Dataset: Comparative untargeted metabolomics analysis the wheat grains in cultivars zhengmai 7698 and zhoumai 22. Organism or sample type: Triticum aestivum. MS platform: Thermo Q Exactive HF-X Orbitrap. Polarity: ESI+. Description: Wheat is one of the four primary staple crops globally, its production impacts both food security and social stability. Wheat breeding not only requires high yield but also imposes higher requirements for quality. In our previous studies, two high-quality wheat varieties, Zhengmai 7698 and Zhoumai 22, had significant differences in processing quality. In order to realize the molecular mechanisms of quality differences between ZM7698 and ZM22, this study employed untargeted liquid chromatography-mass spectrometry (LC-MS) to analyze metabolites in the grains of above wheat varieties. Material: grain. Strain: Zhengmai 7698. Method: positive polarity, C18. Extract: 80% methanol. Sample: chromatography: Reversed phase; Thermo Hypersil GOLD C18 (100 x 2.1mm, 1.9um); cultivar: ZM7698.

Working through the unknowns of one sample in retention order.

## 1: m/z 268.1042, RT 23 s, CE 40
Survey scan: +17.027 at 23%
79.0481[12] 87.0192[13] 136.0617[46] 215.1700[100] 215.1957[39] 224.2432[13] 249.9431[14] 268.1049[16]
Composition C10H14N5O4+; not identified further. A better scan would help confirm this. Much of the strong signal is not assigned to this ion.

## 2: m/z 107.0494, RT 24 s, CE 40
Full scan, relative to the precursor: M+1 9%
52.0927[9] 56.1631[10] 79.0545[12](C6H7+ (loss of CO)) 95.0495[13] 107.0496[100](precursor)
Tentative composition C7H7O+. Estimated probability 0.58.

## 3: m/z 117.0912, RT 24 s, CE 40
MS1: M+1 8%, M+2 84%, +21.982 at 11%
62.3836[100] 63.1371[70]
Tentative composition C6H13O2+. May be an in-source fragment. Much of the strong signal is not assigned to this ion.

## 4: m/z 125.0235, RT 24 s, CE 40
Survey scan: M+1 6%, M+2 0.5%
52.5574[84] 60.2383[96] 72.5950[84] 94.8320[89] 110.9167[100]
Composition C6H5O3+; not identified further. May be an in-source fragment. Much of the strong signal is not assigned to this ion.

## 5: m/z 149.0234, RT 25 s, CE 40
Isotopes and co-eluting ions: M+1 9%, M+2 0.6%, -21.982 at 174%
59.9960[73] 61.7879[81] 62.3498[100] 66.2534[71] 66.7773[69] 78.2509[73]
Composition C8H5O3+; not identified further. May be an in-source fragment. Much of the strong signal is not assigned to this ion.

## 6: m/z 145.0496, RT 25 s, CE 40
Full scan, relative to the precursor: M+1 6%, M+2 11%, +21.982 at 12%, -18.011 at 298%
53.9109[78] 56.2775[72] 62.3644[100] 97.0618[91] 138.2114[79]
Tentative composition C6H9O4+. A better scan would help confirm this. Much of the strong signal is not assigned to this ion.

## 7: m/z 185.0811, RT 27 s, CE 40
55.0549[28](C4H7+) 69.0342[27](C4H5O+) 69.0707[27](C5H9+) 119.9405[22] 125.0237[88](C6H5O3+ (loss of C3H8O)) 125.0596[37](C7H9O2+ (loss of C2H4O2)) 130.0667[21] 130.1208[19] 139.0390[38](C7H7O3+ (loss of C2H6O)) 140.9329[23] 141.0543[24](C7H9O3+ (loss of C2H4O)) 142.0261[61](C6H6O4+•) 153.0188[47] 153.0547[79](C8H9O3+ (loss of CH4O)) 157.0492[100](C7H9O4+ (loss of C2H4))
Ion C9H13O4+, likely [M+H]+ of C9H12O4; structure open. Estimated probability 0.78. The spectrum may be mixed.

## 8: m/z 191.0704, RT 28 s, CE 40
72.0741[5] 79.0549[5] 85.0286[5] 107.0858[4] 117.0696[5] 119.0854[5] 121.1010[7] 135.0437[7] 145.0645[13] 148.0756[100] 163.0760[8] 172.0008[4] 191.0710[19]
Tentative composition C11H11O3+. Another ion of the same compound would help confirm this. The spectrum may be mixed.

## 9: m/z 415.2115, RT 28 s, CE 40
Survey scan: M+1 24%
119.0858[100](C9H11+) 125.8813[10] 127.8803[11] 280.8950[13] 300.9618[15] 386.9310[13]
Tentative composition C24H31O6+. Estimated probability 0.51.
Structure candidates for C24H30O6 [M+H]+, most likely first: Dimethyldibenzylidene sorbitol, Cc1ccc(C2OC3COC(c4ccc(C)c(C)c4)OC3C(C(O)CO)O2)cc1C: 0.28 | CCc1ccc(C2OC3COC(c4ccc(CC)cc4)OC3C(C(O)CO)O2)cc1: 0.04 | other: 0.68

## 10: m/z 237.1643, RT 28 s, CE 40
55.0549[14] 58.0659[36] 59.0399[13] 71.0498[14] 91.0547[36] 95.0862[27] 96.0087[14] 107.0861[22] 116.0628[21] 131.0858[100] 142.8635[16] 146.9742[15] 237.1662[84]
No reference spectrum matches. No formula scored well. Fragments with one fitting formula: 131.0858 C10H11+, 107.0861 C8H11+, 91.0547 C7H7+, 58.0659 C3H8N+, 55.0549 C4H7+. Possible markers: 91.0547 (benzyl or tropylium). The spectrum may be mixed.

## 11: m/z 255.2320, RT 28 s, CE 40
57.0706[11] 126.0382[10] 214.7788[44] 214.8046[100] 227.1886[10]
Tentative composition C16H31O2+. Much of the strong signal is not assigned to this ion. The spectrum may be mixed.

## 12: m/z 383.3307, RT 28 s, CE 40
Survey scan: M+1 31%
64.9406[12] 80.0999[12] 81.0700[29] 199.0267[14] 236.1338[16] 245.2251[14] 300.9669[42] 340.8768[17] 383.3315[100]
Tentative composition C27H43O+. A better scan would help confirm this.

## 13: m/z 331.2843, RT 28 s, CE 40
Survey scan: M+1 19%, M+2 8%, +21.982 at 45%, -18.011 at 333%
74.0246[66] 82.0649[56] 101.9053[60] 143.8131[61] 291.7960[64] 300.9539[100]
Tentative composition C19H39O4+. A better scan would help confirm this. Much of the strong signal is not assigned to this ion.

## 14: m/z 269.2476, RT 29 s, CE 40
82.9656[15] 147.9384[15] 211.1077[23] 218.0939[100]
Tentative composition C17H33O2+. Much of the strong signal is not assigned to this ion. The spectrum may be mixed.

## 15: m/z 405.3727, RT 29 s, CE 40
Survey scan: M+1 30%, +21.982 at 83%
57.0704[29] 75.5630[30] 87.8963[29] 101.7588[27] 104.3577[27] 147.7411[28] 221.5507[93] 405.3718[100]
Tentative composition C27H49O2+. A better scan would help confirm this. Much of the strong signal is not assigned to this ion.

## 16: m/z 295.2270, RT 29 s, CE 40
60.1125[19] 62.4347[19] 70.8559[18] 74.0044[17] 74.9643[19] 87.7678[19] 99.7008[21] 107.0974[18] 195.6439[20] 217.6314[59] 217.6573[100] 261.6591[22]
Composition C18H31O3+; not identified further. A better scan would help confirm this. Much of the strong signal is not assigned to this ion. The spectrum may be mixed.

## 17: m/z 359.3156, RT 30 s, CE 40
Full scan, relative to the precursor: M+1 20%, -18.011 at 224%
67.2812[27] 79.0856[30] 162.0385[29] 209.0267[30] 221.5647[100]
Tentative composition C21H43O4+. Another ion of the same compound would help confirm this. Much of the strong signal is not assigned to this ion.

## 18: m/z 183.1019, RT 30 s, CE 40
53.0394[7](C4H5+) 69.0342[6](C4H5O+) 72.9381[7] 90.9483[5] 95.0496[25](C6H7O+ (loss of C4H8O2)) 101.1076[5] 105.0339[100](C7H5O+ (loss of C3H10O2)) 109.1019[7](C8H13+ (loss of C2H2O3)) 123.0443[21](C7H7O2+ (loss of C3H8O)) 123.0807[5](C8H11O+ (loss of C2H4O2)) 130.9793[7] 136.9730[7] 139.0504[5] 140.0470[7] 154.9470[5] 155.0703[6](C8H11O3+ (loss of C2H4)) 155.0841[5] 180.9811[6]
Ion C10H15O3+, likely [M+H]+ of C10H14O3; structure open. Estimated probability 0.72. The spectrum may be mixed.

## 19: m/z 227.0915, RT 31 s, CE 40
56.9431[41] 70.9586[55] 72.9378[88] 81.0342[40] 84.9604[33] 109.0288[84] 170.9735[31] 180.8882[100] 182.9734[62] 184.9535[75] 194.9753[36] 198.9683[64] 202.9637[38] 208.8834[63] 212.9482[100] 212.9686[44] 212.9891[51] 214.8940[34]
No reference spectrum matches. No formula scored well. Losses from the precursor: C6H10O4 to 81.0342. Fragments with one fitting formula: 109.0288 C6H5O2+, 81.0342 C5H5O+. The spectrum may be mixed.

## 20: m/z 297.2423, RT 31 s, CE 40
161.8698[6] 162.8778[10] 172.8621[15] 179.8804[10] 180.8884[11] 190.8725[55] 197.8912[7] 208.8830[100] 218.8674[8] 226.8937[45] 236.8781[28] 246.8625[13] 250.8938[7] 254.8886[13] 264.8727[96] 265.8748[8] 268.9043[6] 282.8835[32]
Tentative composition C18H33O3+. Another ion of the same compound would help confirm this. Much of the strong signal is not assigned to this ion.

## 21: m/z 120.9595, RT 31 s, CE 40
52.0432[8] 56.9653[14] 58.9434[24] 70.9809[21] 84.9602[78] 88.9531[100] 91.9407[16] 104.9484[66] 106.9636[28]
Likely inorganic or metal-containing ion. Estimated probability 0.80. The spectrum may be mixed.

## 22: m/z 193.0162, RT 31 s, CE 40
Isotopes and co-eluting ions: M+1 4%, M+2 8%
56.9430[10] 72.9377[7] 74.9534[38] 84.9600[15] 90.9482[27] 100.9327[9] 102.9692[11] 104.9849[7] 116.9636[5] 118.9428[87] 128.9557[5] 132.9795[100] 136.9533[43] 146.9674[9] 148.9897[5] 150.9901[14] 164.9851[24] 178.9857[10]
Likely inorganic or metal-containing ion. Estimated probability 0.80.

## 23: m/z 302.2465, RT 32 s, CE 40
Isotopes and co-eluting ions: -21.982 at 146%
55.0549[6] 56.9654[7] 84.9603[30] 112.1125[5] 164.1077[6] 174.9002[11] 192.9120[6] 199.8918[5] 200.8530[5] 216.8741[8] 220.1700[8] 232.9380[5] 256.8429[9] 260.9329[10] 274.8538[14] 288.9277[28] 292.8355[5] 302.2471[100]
Tentative composition C20H32NO+. A better scan would help confirm this.

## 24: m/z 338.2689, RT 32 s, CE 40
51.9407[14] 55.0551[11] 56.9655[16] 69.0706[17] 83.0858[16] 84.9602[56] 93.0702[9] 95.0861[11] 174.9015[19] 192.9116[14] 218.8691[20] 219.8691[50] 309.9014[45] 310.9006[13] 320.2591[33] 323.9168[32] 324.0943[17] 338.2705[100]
Tentative composition C20H36NO3+. Much of the strong signal is not assigned to this ion. The spectrum may be mixed.

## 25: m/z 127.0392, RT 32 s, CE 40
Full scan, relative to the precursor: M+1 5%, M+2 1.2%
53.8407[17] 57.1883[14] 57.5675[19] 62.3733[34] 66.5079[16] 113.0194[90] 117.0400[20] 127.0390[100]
Tentative composition C6H7O3+. Another ion of the same compound would help confirm this. Much of the strong signal is not assigned to this ion.
